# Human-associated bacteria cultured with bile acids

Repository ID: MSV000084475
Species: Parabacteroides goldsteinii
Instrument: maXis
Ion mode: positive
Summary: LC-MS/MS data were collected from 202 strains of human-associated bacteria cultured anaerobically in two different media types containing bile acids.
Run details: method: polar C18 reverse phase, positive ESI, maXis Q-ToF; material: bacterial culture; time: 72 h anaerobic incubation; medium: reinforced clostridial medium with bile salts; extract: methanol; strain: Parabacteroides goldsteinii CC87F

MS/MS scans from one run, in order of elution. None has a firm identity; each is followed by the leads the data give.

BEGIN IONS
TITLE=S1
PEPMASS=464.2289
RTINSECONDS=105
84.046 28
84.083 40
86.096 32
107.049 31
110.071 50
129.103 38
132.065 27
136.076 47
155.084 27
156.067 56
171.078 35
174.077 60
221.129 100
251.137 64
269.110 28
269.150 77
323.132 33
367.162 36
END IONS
Assigned ions: 269.150 C13H21N2O4+, 221.129 C12H17N2O2+, 110.071 C5H8N3+. Tentative composition C25H30N5O4+.

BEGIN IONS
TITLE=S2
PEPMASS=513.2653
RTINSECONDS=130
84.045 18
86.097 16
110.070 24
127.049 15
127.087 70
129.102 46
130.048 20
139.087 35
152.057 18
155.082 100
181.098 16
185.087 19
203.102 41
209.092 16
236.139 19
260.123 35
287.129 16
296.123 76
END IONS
By mass alone: 127.087 C6H11N2O+, 84.045 C4H6NO+.

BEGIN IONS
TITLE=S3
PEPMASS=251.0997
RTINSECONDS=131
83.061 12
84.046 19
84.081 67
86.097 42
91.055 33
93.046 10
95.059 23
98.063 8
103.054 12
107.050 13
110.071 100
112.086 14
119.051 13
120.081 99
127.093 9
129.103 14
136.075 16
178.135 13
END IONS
Tentative composition C10H16N2NaO4+. Another ion of the same compound would help confirm this.

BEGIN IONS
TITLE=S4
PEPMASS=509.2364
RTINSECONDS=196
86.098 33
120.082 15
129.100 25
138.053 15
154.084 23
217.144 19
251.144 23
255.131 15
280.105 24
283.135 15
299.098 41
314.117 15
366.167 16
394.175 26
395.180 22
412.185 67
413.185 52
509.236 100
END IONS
Tentative composition C25H34N4NaO6+. Another ion of the same compound would help confirm this.

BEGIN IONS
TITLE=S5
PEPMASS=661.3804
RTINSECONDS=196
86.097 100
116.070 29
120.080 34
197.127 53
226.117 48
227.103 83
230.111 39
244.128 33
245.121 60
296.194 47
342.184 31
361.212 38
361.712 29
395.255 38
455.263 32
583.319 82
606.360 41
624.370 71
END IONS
By mass alone: 120.080 C8H10N+, 116.070 C5H10NO2+, 86.097 C5H12N+.
